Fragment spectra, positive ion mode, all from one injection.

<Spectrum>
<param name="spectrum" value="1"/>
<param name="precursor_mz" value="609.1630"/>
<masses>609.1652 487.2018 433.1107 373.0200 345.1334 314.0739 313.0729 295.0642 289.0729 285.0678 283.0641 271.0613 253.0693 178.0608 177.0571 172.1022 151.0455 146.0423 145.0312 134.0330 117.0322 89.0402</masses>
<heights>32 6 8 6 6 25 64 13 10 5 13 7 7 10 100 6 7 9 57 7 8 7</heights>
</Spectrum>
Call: The ion is C31H29O13+. Retention time: 158 s.

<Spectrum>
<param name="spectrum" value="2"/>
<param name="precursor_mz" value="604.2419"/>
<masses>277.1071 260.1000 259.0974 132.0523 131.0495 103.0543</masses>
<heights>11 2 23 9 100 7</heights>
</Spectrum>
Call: Likely CC1OC(OCC2OC(OC(=O)C=Cc3ccccc3)C(O)C(O)C2O)C(OC(=O)C=Cc2ccccc2)C(O)C1O or a close isomer (C30H34O12, [M+NH4]+). Class: Cinnamic acids and derivatives. Retention time: 179 s.
Chance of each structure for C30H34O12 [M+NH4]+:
- CC1OC(OCC2OC(OC(=O)C=Cc3ccccc3)C(O)C(O)C2O)C(OC(=O)C=Cc2ccccc2)C(O)C1O: 0.16
- none of these: 0.84
Fragment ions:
- m/z 103.0543 C8H7+
- m/z 131.0495 C9H7O+
- m/z 259.0974 C15H15O4+
- m/z 277.1071 C15H17O5+

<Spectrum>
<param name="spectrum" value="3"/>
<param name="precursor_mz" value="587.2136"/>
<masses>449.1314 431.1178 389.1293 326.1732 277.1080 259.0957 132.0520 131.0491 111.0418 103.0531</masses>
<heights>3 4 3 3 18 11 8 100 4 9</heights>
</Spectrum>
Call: Likely CC1OC(OCC2OC(OC(=O)C=Cc3ccccc3)C(O)C(O)C2O)C(OC(=O)C=Cc2ccccc2)C(O)C1O or a close isomer (C30H34O12, [M+H]+). Class: Prenol lipids. Retention time: 180 s.
Chance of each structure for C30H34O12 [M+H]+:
- CC1OC(OCC2OC(OC(=O)C=Cc3ccccc3)C(O)C(O)C2O)C(OC(=O)C=Cc2ccccc2)C(O)C1O: 0.09
- CC1OC(OCC2OC(OC(=O)C=Cc3ccccc3)C(O)C(O)C2O)C(O)C(OC(=O)C=Cc2ccccc2)C1O: 0.04
- none of these: 0.87
Fragment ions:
- m/z 103.0531 C8H7+
- m/z 131.0491 C9H7O+
- m/z 259.0957 C15H15O4+
- m/z 277.1080 C15H17O5+

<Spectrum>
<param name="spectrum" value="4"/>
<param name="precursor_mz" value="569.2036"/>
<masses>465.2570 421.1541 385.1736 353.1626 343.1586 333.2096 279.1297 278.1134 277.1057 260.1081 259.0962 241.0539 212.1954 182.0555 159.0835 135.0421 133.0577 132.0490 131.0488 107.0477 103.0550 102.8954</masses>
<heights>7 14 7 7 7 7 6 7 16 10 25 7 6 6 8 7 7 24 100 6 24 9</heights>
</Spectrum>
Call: Ion formula probably C30H33O11+. Retention time: 180 s.
Fragment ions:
- m/z 103.0550 C8H7+
- m/z 107.0477 C7H7O+
- m/z 131.0488 C9H7O+
- m/z 241.0539 C7H13O9+
- m/z 259.0962 C15H15O4+
- m/z 277.1057 C15H17O5+
- m/z 353.1626 C18H25O7+
- m/z 421.1541 C21H25O9+ (loss of C9H8O2)

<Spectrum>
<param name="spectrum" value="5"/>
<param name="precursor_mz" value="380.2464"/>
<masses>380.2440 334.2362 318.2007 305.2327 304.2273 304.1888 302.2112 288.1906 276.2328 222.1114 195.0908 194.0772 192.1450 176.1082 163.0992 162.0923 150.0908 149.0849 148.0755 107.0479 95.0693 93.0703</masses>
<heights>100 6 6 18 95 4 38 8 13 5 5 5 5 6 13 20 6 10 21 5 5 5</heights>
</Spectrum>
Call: Ion formula probably C21H34NO5+. Retention time: 187 s.
Fragment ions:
- m/z 93.0703 C7H9+
- m/z 107.0479 C7H7O+
- m/z 148.0755 C9H10NO+
- m/z 150.0908 C9H12NO+
- m/z 162.0923 C10H12NO+
- m/z 176.1082 C11H14NO+
- m/z 222.1114 C12H16NO3+ (loss of C9H18O2)
- m/z 276.2328 C18H30NO+ (loss of C3H4O4)
- m/z 302.2112 C19H28NO2+ (loss of C2H6O3)
- m/z 304.1888 C18H26NO3+ (loss of C3H8O2)
- m/z 304.2273 C19H30NO2+ (loss of C2H4O3)
- m/z 334.2362 C20H32NO3+ (loss of CH2O2)
- m/z 380.2440 precursor

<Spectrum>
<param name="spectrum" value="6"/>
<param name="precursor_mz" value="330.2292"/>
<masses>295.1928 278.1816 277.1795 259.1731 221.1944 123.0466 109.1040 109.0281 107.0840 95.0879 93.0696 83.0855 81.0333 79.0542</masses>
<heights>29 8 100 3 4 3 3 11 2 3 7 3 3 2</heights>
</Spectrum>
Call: Ion formula probably C17H32NO5+. Retention time: 191 s.
Fragment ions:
- m/z 93.0696 C7H9+
- m/z 109.0281 C6H5O2+
- m/z 277.1795 C17H25O3+ (loss of 2 H2O + NH3)
- m/z 295.1928 C17H27O4+ (loss of H2O + NH3)

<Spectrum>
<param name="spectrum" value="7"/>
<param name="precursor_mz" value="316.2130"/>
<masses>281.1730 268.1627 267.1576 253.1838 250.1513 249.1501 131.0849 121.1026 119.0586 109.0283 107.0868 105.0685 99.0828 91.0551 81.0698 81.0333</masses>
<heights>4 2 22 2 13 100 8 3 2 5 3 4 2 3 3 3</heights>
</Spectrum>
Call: Ion formula probably C16H30NO5+. Retention time: 193 s.
Fragment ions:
- m/z 105.0685 C8H9+
- m/z 109.0283 C6H5O2+
- m/z 131.0849 C10H11+ (loss of C6H19NO5)
- m/z 249.1501 C15H21O3+ (loss of CH9NO2)
- m/z 267.1576 C15H23O4+ (loss of CH7NO)
- m/z 281.1730 C16H25O4+ (loss of H2O + NH3)

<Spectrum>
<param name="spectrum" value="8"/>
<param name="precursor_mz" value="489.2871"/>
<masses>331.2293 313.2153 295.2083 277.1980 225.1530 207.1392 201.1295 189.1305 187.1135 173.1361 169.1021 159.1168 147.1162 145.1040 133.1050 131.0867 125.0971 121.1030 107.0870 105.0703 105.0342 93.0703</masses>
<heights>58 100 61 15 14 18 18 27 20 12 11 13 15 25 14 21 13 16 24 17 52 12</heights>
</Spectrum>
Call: Ion formula probably C28H41O7+. Retention time: 208 s.
Fragment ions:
- m/z 93.0703 C7H9+
- m/z 105.0342 C7H5O+
- m/z 105.0703 C8H9+
- m/z 107.0870 C8H11+
- m/z 121.1030 C9H13+
- m/z 125.0971 C8H13O+
- m/z 131.0867 C10H11+
- m/z 147.1162 C11H15+
- m/z 159.1168 C12H15+
- m/z 169.1021 C13H13+
- m/z 187.1135 C13H15O+
- m/z 201.1295 C14H17O+
- m/z 207.1392 C13H19O2+
- m/z 313.2153 C21H29O2+ (loss of C7H12O5)
- m/z 331.2293 C21H31O3+ (loss of C7H10O4)

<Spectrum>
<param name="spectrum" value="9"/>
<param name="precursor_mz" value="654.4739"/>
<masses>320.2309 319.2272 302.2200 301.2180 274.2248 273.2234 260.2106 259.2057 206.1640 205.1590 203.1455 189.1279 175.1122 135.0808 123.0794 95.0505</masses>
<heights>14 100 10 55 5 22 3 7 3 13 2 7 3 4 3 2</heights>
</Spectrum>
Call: Ion formula probably C40H64NO6+. Retention time: 210 s.
Fragment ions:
- m/z 135.0808 C9H11O+
- m/z 189.1279 C13H17O+
- m/z 205.1590 C14H21O+
- m/z 259.2057 C18H27O+
- m/z 273.2234 C19H29O+
- m/z 301.2180 C20H29O2+
- m/z 319.2272 C20H31O3+

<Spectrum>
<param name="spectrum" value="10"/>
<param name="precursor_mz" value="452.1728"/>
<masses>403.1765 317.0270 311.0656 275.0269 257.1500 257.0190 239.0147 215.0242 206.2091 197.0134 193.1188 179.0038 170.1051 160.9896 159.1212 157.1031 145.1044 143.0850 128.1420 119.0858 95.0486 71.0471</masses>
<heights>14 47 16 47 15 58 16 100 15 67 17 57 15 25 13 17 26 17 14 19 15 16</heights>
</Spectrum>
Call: Ion formula probably C25H26NO7+. This scan alone may not settle the call. Much of the strong signal is not assigned to this ion. Retention time: 212 s.

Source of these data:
Acquired on: Maxis II HD Bruker q-TOF
Run details: run type: standard; material: (5-oxooxolan-3-yl)methyl 5-methylhexanoate
Data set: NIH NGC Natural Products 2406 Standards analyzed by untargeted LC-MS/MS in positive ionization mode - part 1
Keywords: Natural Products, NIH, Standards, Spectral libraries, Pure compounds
